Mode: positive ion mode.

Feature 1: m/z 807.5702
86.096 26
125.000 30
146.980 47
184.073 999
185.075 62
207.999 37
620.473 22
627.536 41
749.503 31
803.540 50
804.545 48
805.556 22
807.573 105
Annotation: Likely the lipid PC 38:6 (C46H80NO8P, [M+H]+). The selected precursor is its M+1 isotope peak. Eluted at 11.1 min.

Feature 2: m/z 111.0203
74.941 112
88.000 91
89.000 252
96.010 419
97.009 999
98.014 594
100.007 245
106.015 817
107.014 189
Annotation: Ion formula probably C2H8O3P+. Much of the strong signal is not assigned to this ion. Eluted at 11.7 min.

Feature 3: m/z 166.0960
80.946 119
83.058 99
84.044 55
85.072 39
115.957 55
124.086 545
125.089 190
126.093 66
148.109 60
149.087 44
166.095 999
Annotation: Neutral losses: C2H2O to 124.086. Small ions: 84.044 C4H6NO+. Eluted at 13.4 min.

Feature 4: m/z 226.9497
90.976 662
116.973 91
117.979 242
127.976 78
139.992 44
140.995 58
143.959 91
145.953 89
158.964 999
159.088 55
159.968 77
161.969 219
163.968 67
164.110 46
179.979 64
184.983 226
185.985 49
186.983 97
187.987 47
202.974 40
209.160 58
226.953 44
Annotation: Likely inorganic or metal-containing ion. This scan alone may not settle the call. Eluted at 13.9 min.

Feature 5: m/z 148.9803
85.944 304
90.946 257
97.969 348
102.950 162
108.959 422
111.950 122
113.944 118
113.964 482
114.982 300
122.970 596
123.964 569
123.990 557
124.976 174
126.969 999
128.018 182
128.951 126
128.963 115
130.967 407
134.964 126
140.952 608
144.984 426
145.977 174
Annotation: Unknown. Eluted at 15.0 min.

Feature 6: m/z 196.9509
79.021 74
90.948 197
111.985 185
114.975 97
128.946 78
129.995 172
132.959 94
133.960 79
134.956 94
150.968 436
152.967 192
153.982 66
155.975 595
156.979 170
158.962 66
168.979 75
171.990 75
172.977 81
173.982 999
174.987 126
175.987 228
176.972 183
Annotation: Likely inorganic or metal-containing ion. Eluted at 15.0 min.

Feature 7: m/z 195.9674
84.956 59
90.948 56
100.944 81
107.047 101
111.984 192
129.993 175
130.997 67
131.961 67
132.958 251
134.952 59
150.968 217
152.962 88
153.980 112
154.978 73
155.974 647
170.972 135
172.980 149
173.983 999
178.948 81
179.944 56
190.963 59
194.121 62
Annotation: Ion formula probably C5H3NNaO4S+. Much of the strong signal is not assigned to this ion. Eluted at 15.0 min.

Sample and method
Organism or sample type: Mus musculus
Instrument: maXis
Dataset: CalTech murine model autism study
